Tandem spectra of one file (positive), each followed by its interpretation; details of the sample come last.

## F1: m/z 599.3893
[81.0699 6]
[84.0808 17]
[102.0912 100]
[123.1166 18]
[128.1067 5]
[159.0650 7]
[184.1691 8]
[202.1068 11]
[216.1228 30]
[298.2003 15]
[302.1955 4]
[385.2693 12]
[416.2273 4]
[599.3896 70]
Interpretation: By mass alone: 128.1067 C7H14NO+, 123.1166 C9H15+, 102.0912 C5H12NO+, 84.0808 C5H10N+, 81.0699 C6H9+. Commonly read as 84.0808 (lysine or pipecolate immonium), though other structures fit. Formula candidates: C31H55N2O9+, score 0.20. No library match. RT 2.0 min.

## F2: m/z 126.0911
[79.0542 1] "C6H7+ (loss of CH5NO)"
[81.0699 8] "C6H9+ (loss of CH3NO)"
[83.0855 4] "C6H11+ (loss of HNCO)"
[84.0443 19] "C4H6NO+ (loss of C3H6)"
[84.0807 4] "C5H10N+ (loss of C2H2O)"
[84.9596 22]
[98.0597 1] "C5H8NO+ (loss of C2H4)"
[98.0962 2] "C6H12N+ (loss of CO)"
[102.9700 6]
[108.0805 7] "C7H10N+ (loss of H2O)"
[109.0646 10] "C7H9O+ (loss of NH3)"
[111.0676 1]
[120.9805 3]
[126.0910 100] "C7H12NO+ precursor"
Interpretation: Ion C7H12NO+, likely [M+H]+ of C7H11NO; structure open. RT 1.8 min.

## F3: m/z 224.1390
[84.0807 3]
[94.0650 3]
[101.0595 3]
[111.0914 28] "C6H11N2+"
[153.1020 3]
[155.0812 7] "C7H11N2O2+ (loss of C4H7N)"
[163.1227 100] "C10H15N2+ (loss of CH3NO2)"
[165.1017 4] "C9H13N2O+ (loss of C2H5NO)"
[179.1174 4]
[180.1491 29] "C10H18N3+ (loss of CO2)"
[193.0965 5] "C10H13N2O2+ (loss of CH5N)"
[207.1124 4]
[207.1486 6]
[224.1393 47] "C11H18N3O2+ precursor"
Interpretation: Ion C11H18N3O2+, likely [M+H]+ of C11H17N3O2; structure open. This scan alone may not settle the call. RT 1.9 min.

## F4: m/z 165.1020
[82.0651 2] "C5H8N+ (loss of C4H5NO)"
[96.0806 3] "C6H10N+ (loss of C3H3NO)"
[106.0649 1] "C7H8N+ (loss of C2H5NO)"
[108.0805 1] "C7H10N+ (loss of C2H3NO)"
[109.0759 2] "C6H9N2+ (loss of C3H4O)"
[120.0805 5] "C8H10N+ (loss of CH3NO)"
[122.0961 4] "C8H12N+ (loss of HNCO)"
[123.0914 1] "C7H11N2+ (loss of C2H2O)"
[124.0754 2] "C7H10NO+ (loss of C2H3N)"
[137.0706 1] "C7H9N2O+ (loss of C2H4)"
[137.1070 3] "C8H13N2+ (loss of CO)"
[148.0755 2] "C9H10NO+ (loss of NH3)"
[148.1117 16]
[165.1019 100] "C9H13N2O+ precursor"
Interpretation: Ion formula C9H13N2O+; adduct and structure open. RT 1.7 min.

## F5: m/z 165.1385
[82.0651 4] "C5H8N+ (loss of C5H9N)"
[96.0806 2] "C6H10N+ (loss of C4H7N)"
[106.0649 2] "C7H8N+ (loss of C3H9N)"
[109.0759 2] "C6H9N2+ (loss of C4H8)"
[110.0598 2]
[120.0805 11] "C8H10N+ (loss of C2H7N)"
[122.0962 3] "C8H12N+ (loss of C2H5N)"
[123.0913 2] "C7H11N2+ (loss of C3H6)"
[124.0755 2]
[137.1070 10] "C8H13N2+ (loss of C2H4)"
[147.0913 2]
[148.0753 3]
[148.1117 8] "C10H14N+ (loss of NH3)"
[165.1383 100] "C10H17N2+ precursor"
Interpretation: Ion C10H17N2+, likely [M+H]+ of C10H16N2; structure open. RT 1.6 min.

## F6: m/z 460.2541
[81.0698 8] "C6H9+"
[84.0807 11] "C5H10N+"
[86.0600 8] "C4H8NO+"
[86.0963 16] "C5H12N+"
[99.0439 8] "C5H7O2+"
[101.0230 7] "C4H5O3+"
[120.0805 11] "C8H10N+"
[123.1165 23] "C9H15+"
[127.0861 8]
[155.0816 6]
[189.0752 17] "C8H13O5+"
[216.1226 10] "C10H18NO4+"
[246.1330 100] "C11H20NO5+"
[460.2597 40]
Interpretation: Ion C22H38NO9+, likely [M+H]+ of C22H37NO9; structure open. This scan alone may not settle the call. RT 2.1 min.
Structure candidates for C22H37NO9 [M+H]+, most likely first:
15% COC(=O)CCC(=O)OC1CC(C)(C)N(CCOC(=O)CCC(=O)OCCO)C(C)(C)C1 (in silico)
85% not listed

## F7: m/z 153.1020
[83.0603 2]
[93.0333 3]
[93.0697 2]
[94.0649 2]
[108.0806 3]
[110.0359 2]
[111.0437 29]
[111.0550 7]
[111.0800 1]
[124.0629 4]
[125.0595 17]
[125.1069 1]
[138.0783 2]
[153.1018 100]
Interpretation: Best ion formula, uncertain: C8H13N2O+. RT 2.0 min.

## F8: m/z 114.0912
[79.0543 6] "C6H7+ (loss of H2O + NH3)"
[86.0599 3] "C4H8NO+ (loss of C2H4)"
[86.0961 1] "C5H12N+ (loss of CO)"
[90.9475 9]
[91.0009 1]
[91.0572 13]
[96.0806 5] "C6H10N+ (loss of H2O)"
[97.0646 11] "C6H9O+ (loss of NH3)"
[108.9581 2]
[114.0911 100] "C6H12NO+ precursor"
Interpretation: Ion formula C6H12NO+; adduct and structure open. RT 1.8 min.
Structure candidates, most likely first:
30% Aminocaproic acid, NCCCCCC(=O)O as [M+H-H2O]+
12% Caprolactam, OC1=NCCCCC1 as [M+H]+
3% Leucine, CC(C)CC(N)C(=O)O as [M+H-H2O]+
55% not listed

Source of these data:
Source: Homo sapiens
Mass spectrometer: Q Exactive
Study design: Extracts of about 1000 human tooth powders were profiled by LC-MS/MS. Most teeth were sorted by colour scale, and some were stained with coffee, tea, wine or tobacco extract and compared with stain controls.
Material: tooth powder
Extract: methanol-water (1:1)
Method: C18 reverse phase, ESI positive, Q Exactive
Clinical group: no disease reported
Title: phase2 1000 teeth
